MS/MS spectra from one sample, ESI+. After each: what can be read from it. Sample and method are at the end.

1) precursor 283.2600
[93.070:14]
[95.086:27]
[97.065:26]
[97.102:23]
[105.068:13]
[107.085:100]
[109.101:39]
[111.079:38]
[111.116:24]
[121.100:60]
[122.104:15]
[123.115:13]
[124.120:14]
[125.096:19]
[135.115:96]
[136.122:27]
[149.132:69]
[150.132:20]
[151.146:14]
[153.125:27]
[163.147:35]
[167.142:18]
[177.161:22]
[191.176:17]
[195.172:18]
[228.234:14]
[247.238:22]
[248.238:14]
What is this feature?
Losses from the precursor: 2 H2O to 247.238. Ion C18H35O2+, likely [M+H]+ of C18H34O2; structure open. Eluted at 12.6 min.

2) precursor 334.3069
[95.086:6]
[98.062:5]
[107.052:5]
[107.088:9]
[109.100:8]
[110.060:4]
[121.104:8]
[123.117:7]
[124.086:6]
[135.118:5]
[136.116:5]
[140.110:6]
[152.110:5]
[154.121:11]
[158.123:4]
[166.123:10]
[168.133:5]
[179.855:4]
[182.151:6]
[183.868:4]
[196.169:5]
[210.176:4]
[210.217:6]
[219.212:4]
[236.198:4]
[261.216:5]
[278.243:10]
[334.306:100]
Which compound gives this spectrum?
Losses from the precursor: C4H8 to 278.243. Tentative composition C22H40NO+. A better scan would help confirm this. Eluted at 12.6 min.

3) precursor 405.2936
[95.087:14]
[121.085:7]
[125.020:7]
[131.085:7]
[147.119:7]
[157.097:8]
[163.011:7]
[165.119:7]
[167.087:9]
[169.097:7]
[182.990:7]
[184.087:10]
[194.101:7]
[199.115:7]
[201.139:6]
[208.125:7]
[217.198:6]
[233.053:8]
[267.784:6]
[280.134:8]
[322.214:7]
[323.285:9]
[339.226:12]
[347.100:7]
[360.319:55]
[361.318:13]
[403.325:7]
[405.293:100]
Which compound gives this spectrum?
Fragments with one fitting formula: 121.085 C5H13O3+, 95.087 C7H11+. Eluted at 12.6 min.

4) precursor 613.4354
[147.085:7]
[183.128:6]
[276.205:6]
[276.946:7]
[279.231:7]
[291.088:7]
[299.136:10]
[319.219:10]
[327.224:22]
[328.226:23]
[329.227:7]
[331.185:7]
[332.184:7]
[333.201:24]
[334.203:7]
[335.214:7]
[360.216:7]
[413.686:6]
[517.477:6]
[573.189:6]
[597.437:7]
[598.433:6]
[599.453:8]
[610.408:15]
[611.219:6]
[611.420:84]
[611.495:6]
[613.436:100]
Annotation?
Candidate ion formulas, none certain: C31H67O7P2+ 0.08. Eluted at 12.7 min.

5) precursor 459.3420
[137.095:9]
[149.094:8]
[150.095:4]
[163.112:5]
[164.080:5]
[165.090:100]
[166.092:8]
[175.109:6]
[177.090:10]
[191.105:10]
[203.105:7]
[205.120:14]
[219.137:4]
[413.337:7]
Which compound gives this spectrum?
Ion C29H47O4+, likely [M+H]+ of C29H46O4; structure open. Class: Prenol lipids. Eluted at 12.7 min.
Ranked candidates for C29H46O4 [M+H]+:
  CC(=CCCC(C)CCCC(C)CCCC1(C)CCc2c(C)c(O)c(C)c(C)c2O1)C(=O)O (in silico) (0.14)
  Cc1c(C)c2c(c(C=O)c1O)CCC(C)(C(=O)CCC(C)CCCC(C)CCCC(C)C)O2 (0.10)
  something else (0.76)

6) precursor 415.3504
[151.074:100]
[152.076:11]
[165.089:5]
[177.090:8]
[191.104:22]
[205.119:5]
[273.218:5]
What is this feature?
Candidate ion formulas, none certain: C23H47N2O4+ 0.32. Eluted at 12.8 min.

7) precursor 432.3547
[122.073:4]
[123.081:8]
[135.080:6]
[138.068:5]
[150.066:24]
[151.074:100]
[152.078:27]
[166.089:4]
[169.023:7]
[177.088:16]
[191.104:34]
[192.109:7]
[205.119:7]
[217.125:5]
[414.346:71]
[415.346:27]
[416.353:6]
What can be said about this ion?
Losses from the precursor: H2O to 414.346. Fragments with one fitting formula: 169.023 C6H5N2O4+. Candidate ion formulas, none certain: C26H46N3O2+ 0.24. Eluted at 12.8 min.

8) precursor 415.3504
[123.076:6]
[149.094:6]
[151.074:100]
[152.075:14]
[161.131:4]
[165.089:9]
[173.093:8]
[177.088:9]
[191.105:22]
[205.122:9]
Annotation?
Candidate ion formulas, none certain: C23H47N2O4+ 0.14. Eluted at 12.9 min.

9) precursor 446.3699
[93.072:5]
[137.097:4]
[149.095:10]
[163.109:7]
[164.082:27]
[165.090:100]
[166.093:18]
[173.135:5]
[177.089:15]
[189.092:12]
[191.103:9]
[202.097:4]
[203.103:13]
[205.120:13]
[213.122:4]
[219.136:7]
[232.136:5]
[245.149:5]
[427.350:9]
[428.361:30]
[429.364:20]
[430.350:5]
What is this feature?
Losses from the precursor: H2O to 428.361. Tentative composition C29H49O3+. Class: Prenol lipids. The selected precursor is its M+1 isotope peak. Eluted at 13.1 min.

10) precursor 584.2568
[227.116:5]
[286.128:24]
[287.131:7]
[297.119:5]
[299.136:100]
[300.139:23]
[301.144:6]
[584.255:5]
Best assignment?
Candidate ion formulas, none certain: C24H42NO15+ 0.21. Eluted at 13.2 min.

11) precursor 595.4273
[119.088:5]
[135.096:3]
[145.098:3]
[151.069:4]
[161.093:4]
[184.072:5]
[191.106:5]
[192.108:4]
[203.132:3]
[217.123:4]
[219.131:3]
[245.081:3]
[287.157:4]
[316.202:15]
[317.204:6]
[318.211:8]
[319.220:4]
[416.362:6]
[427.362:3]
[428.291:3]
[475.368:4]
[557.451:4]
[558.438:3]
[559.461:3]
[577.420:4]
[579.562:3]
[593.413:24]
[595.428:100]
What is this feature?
Losses from the precursor: H2O to 577.420. Eluted at 13.2 min.

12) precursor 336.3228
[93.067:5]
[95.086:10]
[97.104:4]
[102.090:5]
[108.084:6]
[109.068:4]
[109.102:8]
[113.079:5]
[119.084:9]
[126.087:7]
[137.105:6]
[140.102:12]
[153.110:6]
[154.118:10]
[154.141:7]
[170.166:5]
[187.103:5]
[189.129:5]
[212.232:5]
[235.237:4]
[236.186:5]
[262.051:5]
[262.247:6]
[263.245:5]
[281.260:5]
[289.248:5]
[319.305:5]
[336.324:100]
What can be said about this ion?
Tentative composition C22H42NO+. A better scan would help confirm this. Eluted at 13.2 min.

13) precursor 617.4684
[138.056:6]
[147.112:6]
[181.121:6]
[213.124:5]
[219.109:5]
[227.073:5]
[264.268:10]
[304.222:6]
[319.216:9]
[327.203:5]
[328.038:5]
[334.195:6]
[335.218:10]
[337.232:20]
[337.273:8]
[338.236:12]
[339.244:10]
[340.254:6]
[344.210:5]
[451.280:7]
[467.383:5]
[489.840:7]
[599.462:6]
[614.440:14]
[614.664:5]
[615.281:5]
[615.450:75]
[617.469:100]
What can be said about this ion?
Tentative composition C36H66NaO6+. A better scan would help confirm this. Eluted at 13.3 min.

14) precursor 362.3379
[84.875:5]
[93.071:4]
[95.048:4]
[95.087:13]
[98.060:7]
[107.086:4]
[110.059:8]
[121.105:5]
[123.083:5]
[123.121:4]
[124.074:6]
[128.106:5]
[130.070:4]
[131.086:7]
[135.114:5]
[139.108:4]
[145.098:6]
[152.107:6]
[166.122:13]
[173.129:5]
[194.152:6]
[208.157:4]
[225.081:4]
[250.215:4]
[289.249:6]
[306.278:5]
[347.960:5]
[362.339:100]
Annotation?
Losses from the precursor: C4H8 to 306.278. Tentative composition C24H44NO+. A better scan would help confirm this. Eluted at 13.3 min.

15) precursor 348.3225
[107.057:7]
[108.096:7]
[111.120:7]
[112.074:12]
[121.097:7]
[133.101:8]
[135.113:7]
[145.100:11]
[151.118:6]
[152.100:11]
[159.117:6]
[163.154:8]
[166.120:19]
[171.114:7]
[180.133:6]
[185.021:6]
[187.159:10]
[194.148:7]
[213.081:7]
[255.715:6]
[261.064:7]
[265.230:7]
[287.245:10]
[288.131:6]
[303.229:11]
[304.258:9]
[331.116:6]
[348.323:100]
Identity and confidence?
Tentative composition C23H42NO+. A better scan would help confirm this. Eluted at 13.4 min.

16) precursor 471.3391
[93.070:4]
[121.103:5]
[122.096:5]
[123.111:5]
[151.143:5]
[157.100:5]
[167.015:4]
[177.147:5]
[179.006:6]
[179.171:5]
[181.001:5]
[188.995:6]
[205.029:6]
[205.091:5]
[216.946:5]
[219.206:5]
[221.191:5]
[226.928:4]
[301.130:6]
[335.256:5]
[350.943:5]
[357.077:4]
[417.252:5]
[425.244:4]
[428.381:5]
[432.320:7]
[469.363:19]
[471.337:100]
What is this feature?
Fragments with one fitting formula: 121.103 C9H13+. Eluted at 13.5 min.

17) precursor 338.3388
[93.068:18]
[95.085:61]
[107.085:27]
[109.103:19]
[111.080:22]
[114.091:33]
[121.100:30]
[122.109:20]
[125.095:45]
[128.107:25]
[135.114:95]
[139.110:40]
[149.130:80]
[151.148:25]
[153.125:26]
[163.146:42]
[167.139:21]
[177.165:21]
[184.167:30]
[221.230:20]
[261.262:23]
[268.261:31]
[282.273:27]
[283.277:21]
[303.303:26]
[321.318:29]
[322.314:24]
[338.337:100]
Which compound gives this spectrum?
Losses from the precursor: H2O + NH3 to 303.303. Eluted at 13.5 min.

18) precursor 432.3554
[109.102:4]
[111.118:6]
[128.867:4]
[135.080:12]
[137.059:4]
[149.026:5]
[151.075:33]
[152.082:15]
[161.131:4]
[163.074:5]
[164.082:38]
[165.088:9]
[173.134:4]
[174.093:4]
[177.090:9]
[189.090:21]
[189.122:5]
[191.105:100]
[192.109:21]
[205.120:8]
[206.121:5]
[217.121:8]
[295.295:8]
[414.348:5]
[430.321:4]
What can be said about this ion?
Fragments with one fitting formula: 111.118 C8H15+. Candidate ion formulas, none certain: C26H46N3O2+ 0.18. Eluted at 13.5 min.

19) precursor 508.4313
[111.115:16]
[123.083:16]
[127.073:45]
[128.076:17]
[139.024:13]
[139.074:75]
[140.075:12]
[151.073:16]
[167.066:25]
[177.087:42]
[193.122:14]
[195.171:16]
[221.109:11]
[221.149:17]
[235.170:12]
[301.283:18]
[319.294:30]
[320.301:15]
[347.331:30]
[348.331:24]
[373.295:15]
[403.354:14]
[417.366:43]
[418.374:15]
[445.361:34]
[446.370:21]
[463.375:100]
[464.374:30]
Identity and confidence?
Losses from the precursor: C2H7N to 463.375, C3H9NO2 to 417.366. Fragments with one fitting formula: 111.115 C8H15+. Eluted at 13.7 min.

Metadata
Organism or sample type: Homo sapiens
Instrument: maXis
Study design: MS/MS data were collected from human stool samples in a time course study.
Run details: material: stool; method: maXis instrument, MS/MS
Project: Human Stool Study from Human Stool
MassIVE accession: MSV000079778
